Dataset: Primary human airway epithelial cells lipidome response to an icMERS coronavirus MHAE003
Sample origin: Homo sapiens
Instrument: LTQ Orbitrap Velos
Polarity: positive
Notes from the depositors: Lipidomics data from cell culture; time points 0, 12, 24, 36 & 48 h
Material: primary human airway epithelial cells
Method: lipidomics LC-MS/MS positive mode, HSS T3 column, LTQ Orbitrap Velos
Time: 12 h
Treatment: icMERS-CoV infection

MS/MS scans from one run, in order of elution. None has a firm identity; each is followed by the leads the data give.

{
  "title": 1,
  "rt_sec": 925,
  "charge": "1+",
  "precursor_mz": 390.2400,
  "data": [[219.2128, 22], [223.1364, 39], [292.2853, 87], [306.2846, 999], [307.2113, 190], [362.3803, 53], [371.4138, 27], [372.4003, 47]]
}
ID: Composition C21H32N3O4+; not identified further. This scan alone may not settle the call. Much of the strong signal is not assigned to this ion.

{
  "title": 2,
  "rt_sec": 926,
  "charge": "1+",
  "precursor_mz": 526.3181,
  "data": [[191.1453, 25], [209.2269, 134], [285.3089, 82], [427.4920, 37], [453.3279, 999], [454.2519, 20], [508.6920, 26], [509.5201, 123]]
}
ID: Composition C31H44NO6+; not identified further. This scan alone may not settle the call.

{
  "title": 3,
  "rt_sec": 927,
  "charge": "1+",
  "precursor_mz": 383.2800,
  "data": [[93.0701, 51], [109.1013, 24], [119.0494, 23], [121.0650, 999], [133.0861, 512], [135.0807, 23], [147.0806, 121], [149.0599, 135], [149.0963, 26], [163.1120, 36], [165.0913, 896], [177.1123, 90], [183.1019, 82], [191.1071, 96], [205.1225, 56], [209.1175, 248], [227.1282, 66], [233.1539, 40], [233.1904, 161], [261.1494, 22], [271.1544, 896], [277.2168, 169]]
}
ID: [M+H]+ of C22H38O5, probably Triton X-45(n=4), CC(C)(C)CC(C)(C)c1ccc(OCCOCCOCCOCCO)cc1. Class: Benzene and substituted derivatives. Estimated probability 0.75.
Peak assignments: 93.0701 C7H9+; 121.0650 C8H9O+; 147.0806 C10H11O+; 149.0599 C9H9O2+; 165.0913 C10H13O2+; 183.1019 C10H15O3+; 191.1071 C12H15O2+; 205.1225 C13H17O2+; 209.1175 C12H17O3+; 227.1282 C12H19O4+; 233.1904 C16H25O+; 271.1544 C14H23O5+; 277.2168 C18H29O2+
Chance of each structure for C22H38O5 [M+H]+: 75% Triton X-45(n=4), CC(C)(C)CC(C)(C)c1ccc(OCCOCCOCCOCCO)cc1; 25% not listed

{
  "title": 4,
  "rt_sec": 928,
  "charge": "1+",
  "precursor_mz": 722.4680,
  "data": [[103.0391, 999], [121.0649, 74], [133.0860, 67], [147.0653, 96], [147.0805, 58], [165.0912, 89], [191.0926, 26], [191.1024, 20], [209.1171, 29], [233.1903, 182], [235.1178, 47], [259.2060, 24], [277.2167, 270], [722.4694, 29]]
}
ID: Tentatively CC(C)(C)CC(C)(C)c1ccc(OCCOCCOCCOCCOCCOCCOCCOCCOCCOCCOCC(=O)O)cc1 (C36H64O13, [M+NH4]+). Estimated probability 0.54.
Peak assignments: 103.0391 C4H7O3+; 121.0649 C8H9O+; 133.0860 C6H13O3+; 147.0653 C6H11O4+; 147.0805 C10H11O+; 165.0912 C10H13O2+; 233.1903 C16H25O+; 235.1178 C10H19O6+; 277.2167 C18H29O2+; 722.4694 C36H68NO13+ (precursor)
Chance of each structure for C36H64O13 [M+NH4]+: 54% CC(C)(C)CC(C)(C)c1ccc(OCCOCCOCCOCCOCCOCCOCCOCCOCCOCCOCC(=O)O)cc1; 14% CCCCCCCCc1ccc(OCCOCCOCCOCCOCCOCCOCCOCCOCCOCCOCC(=O)O)cc1; 32% not listed

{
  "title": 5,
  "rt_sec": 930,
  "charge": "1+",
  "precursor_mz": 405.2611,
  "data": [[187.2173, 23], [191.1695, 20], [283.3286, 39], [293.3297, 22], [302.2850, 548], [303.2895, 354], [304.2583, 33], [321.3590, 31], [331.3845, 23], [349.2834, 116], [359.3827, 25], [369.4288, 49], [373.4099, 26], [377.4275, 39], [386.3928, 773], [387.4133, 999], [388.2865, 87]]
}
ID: Tentative composition C22H38NaO5+. This ion alone may not settle the call.

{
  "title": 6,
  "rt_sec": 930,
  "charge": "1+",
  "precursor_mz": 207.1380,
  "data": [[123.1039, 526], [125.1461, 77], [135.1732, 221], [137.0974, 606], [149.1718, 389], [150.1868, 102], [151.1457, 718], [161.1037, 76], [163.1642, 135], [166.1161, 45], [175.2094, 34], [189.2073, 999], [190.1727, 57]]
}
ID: Tentative composition C13H19O2+. This scan alone may not settle the call. Much of the strong signal is not assigned to this ion.

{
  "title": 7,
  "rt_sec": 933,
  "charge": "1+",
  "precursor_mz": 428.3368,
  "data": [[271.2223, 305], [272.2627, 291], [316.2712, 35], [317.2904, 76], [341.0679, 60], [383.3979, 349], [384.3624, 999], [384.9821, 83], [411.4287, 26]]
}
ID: Composition C24H46NO5+; not identified further. This scan alone may not settle the call. Much of the strong signal is not assigned to this ion.

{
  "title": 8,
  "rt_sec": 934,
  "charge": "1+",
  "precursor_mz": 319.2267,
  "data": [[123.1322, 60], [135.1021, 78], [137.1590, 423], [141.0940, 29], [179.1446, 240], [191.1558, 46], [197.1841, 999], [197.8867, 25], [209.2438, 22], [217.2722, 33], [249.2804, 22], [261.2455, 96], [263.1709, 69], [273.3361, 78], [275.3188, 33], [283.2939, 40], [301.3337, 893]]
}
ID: Composition C20H31O3+; not identified further. This scan alone may not settle the call. Much of the strong signal is not assigned to this ion.

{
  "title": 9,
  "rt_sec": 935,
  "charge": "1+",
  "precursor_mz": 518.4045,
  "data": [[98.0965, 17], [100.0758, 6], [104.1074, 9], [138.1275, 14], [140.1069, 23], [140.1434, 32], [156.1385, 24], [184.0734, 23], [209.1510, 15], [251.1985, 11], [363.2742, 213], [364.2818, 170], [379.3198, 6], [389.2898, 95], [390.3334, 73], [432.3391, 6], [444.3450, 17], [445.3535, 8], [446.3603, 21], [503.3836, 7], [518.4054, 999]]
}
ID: Candidate ion formulas, none certain: C28H56NO7+ (89% of fragment height). Assuming C28H56NO7+: peaks explained: 389.2898 C21H41O6+, 363.2742 C19H39O6+, 156.1385 C9H18NO+.

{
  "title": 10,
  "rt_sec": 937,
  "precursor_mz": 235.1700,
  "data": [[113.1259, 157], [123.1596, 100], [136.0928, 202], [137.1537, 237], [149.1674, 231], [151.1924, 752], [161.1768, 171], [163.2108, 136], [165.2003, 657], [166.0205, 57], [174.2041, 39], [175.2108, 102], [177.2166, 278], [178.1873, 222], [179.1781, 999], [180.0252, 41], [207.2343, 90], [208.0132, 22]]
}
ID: Tentative composition C15H23O2+. This scan alone may not settle the call. Much of the strong signal is not assigned to this ion.

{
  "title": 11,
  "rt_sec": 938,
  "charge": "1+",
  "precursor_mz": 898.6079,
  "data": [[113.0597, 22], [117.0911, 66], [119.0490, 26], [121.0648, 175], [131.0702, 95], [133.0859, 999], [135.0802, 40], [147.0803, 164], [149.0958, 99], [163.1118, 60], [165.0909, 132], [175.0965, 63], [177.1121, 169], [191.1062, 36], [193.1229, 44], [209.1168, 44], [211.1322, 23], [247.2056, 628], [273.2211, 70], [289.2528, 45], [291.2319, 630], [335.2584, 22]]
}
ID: [M+NH4]+ of C45H84O16; a weak lead is CCCCCCCCCc1ccc(OCCOCCOCCOCCOCCOCCOCCOCCOCCOCCOCCOCCOCCOCCOCCO)cc1 or something close to it. Estimated probability 0.52.
Peak assignments: 117.0911 C6H13O2+; 121.0648 C8H9O+; 131.0702 C6H11O3+; 133.0859 C6H13O3+; 135.0802 C9H11O+; 147.0803 C10H11O+; 149.0958 C10H13O+; 163.1118 C11H15O+; 165.0909 C10H13O2+; 175.0965 C8H15O4+; 177.1121 C8H17O4+; 193.1229 C12H17O2+; 209.1168 C12H17O3+; 247.2056 C17H27O+; 273.2211 C19H29O+; 289.2528 C20H33O+; 291.2319 C19H31O2+
Chance of each structure for C45H84O16 [M+NH4]+: 25% CCCCCCCCCc1ccc(OCCOCCOCCOCCOCCOCCOCCOCCOCCOCCOCCOCCOCCOCCOCCO)cc1; 4% CCCCCC(C)(CC)c1ccc(OCCOCCOCCOCCOCCOCCOCCOCCOCCOCCOCCOCCOCCOCCOCCO)cc1; 71% not listed

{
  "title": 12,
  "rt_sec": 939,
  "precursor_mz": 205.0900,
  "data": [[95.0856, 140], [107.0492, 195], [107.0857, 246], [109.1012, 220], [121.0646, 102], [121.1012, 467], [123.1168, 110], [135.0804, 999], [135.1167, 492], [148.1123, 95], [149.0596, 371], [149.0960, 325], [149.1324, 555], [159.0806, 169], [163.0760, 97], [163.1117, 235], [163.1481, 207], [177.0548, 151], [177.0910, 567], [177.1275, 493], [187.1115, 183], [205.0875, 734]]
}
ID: Low-mass fragments fit 123.1168 C9H15+, 109.1012 C8H13+, 95.0856 C7H11+.

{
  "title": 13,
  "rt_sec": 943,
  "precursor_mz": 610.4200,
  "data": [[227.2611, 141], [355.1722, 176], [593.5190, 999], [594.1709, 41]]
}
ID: Likely siloxane background ion. This scan alone may not settle the call. Estimated probability 0.93.

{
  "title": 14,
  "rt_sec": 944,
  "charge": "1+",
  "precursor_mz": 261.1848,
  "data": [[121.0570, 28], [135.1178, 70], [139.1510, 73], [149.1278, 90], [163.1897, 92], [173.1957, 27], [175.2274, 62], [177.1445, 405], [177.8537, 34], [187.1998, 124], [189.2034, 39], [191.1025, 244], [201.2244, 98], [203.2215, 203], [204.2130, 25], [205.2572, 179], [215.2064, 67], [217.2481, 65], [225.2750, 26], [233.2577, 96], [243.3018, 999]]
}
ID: Composition C17H25O2+; not identified further. This scan alone may not settle the call. Much of the strong signal is not assigned to this ion.

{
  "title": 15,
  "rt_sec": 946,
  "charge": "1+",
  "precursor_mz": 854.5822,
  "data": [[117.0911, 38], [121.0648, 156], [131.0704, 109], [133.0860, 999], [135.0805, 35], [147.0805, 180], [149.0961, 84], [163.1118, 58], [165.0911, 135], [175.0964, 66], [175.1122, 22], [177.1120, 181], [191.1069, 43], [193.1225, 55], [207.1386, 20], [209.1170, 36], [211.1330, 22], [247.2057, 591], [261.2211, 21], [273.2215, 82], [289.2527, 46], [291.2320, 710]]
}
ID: [M+NH4]+ of C43H80O15; a weak lead is CCCCCCCCCc1ccc(OCCOCCOCCOCCOCCOCCOCCOCCOCCOCCOCCOCCOCCOCCO)cc1 or something close to it. Class: Phenol ethers. Estimated probability 0.52.
Peak assignments: 121.0648 C8H9O+; 131.0704 C6H11O3+; 133.0860 C6H13O3+; 147.0805 C10H11O+; 149.0961 C10H13O+; 163.1118 C11H15O+; 165.0911 C10H13O2+; 175.0964 C8H15O4+; 177.1120 C8H17O4+; 191.1069 C12H15O2+; 193.1225 C12H17O2+; 247.2057 C17H27O+; 273.2215 C19H29O+; 289.2527 C20H33O+; 291.2320 C19H31O2+
Chance of each structure for C43H80O15 [M+NH4]+: 23% CCCCCCCCCc1ccc(OCCOCCOCCOCCOCCOCCOCCOCCOCCOCCOCCOCCOCCOCCO)cc1; 4% CCC(C)CCC(CC)c1ccc(OCCOCCOCCOCCOCCOCCOCCOCCOCCOCCOCCOCCOCCOCCO)cc1; 3% CCCCCCC(C)(C)c1ccc(OCCOCCOCCOCCOCCOCCOCCOCCOCCOCCOCCOCCOCCOCCO)cc1; 70% not listed

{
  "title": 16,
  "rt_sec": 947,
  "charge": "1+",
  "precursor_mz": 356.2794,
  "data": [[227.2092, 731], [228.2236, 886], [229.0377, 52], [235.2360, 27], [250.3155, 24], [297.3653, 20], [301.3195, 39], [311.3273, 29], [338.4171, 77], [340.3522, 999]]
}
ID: Composition C20H38NO4+; not identified further. This scan alone may not settle the call. Much of the strong signal is not assigned to this ion.

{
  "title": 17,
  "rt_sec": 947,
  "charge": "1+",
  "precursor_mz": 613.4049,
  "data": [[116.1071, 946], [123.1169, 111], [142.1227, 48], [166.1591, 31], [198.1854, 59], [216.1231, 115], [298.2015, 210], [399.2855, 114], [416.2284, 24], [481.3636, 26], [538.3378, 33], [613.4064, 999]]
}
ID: C32H57N2O9+; most likely C32H56N2O9 as [M+H]+. No structure assigned. Estimated probability 0.76.
Peak assignments: 116.1071 C6H14NO+; 123.1169 C9H15+; 142.1227 C8H16NO+; 198.1854 C12H24NO+; 216.1231 C10H18NO4+; 298.2015 C16H28NO4+; 399.2855 C21H39N2O5+; 613.4064 C32H57N2O9+ (precursor)

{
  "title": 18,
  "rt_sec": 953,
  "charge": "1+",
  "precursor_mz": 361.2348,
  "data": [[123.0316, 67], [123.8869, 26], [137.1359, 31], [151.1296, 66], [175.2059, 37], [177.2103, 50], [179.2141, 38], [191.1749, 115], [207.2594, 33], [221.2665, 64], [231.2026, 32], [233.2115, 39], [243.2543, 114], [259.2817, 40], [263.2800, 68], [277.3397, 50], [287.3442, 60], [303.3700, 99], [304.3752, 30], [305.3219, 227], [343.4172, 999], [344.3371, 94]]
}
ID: Tentative composition C20H34NaO4+. This ion alone may not settle the call.

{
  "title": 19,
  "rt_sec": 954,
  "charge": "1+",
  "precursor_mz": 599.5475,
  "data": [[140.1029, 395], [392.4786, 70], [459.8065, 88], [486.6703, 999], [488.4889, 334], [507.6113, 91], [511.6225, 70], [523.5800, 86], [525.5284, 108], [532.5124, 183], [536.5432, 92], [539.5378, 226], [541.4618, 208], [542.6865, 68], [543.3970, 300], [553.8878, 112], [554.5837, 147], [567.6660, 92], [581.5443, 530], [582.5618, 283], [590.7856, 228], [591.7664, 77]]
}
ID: Likely inorganic or metal-containing ion. Estimated probability 0.65.

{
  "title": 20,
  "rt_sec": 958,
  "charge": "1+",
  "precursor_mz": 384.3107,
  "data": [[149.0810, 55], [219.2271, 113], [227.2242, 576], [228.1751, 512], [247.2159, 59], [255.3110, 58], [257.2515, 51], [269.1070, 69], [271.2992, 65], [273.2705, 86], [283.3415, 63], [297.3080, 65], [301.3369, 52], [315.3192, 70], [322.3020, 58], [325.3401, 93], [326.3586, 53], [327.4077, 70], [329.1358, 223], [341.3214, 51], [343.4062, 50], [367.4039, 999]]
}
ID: Tentative composition C22H42NO4+. This scan alone may not settle the call. Much of the strong signal is not assigned to this ion.

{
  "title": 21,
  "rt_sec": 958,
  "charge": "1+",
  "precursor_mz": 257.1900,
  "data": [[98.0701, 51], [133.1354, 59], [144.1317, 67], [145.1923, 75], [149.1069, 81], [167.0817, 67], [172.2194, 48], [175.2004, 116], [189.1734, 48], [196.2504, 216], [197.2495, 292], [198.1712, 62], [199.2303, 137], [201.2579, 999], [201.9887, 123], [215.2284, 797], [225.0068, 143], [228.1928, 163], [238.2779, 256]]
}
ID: Tentative composition C18H25O+. This scan alone may not settle the call. Much of the strong signal is not assigned to this ion.

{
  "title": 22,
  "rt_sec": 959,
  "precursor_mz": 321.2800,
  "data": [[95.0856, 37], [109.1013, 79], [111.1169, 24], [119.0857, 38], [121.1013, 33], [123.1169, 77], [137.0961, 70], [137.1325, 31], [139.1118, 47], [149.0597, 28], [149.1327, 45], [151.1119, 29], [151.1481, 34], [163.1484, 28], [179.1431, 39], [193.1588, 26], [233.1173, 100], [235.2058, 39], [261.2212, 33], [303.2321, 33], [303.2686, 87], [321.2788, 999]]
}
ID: C21H37O2+; most likely C21H36O2 as [M+H]+. No structure assigned. Estimated probability 0.75.
Peak assignments: 95.0856 C7H11+; 109.1013 C8H13+; 111.1169 C8H15+; 119.0857 C9H11+; 121.1013 C9H13+; 123.1169 C9H15+; 137.0961 C9H13O+; 137.1325 C10H17+; 139.1118 C9H15O+; 149.1327 C11H17+; 151.1119 C10H15O+; 151.1481 C11H19+; 163.1484 C12H19+; 179.1431 C12H19O+; 193.1588 C13H21O+; 235.2058 C16H27O+ loss of C5H10O; 261.2212 C18H29O+ loss of C3H8O; 303.2686 C21H35O+ loss of H2O; 321.2788 C21H37O2+ (precursor)
